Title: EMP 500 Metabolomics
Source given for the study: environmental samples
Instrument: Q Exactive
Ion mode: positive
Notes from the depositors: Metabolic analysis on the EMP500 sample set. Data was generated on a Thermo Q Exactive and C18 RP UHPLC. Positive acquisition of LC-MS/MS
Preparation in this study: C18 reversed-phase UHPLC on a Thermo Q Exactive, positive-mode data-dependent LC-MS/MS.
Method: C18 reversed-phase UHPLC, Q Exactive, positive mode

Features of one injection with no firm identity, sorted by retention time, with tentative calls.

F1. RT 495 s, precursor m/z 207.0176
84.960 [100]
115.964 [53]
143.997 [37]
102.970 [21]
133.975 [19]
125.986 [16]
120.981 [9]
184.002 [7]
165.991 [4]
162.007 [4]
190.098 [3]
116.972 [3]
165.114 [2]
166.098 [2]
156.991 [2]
Likely inorganic or metal-containing ion.

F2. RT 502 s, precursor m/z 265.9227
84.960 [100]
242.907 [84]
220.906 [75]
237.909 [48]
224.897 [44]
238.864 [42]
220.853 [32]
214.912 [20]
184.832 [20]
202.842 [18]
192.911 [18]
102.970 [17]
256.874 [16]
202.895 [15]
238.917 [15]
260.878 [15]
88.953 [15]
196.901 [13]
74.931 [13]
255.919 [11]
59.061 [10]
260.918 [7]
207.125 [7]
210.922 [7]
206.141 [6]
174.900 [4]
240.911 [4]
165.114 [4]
Likely inorganic or metal-containing ion.

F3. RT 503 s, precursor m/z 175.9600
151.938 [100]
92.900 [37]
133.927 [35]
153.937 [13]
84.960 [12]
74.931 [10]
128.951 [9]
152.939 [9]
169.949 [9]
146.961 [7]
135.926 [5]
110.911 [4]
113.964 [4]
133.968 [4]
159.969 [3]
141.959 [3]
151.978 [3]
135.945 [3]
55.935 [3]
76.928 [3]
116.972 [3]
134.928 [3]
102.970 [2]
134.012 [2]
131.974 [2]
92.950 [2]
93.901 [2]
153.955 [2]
Likely inorganic or metal-containing ion.
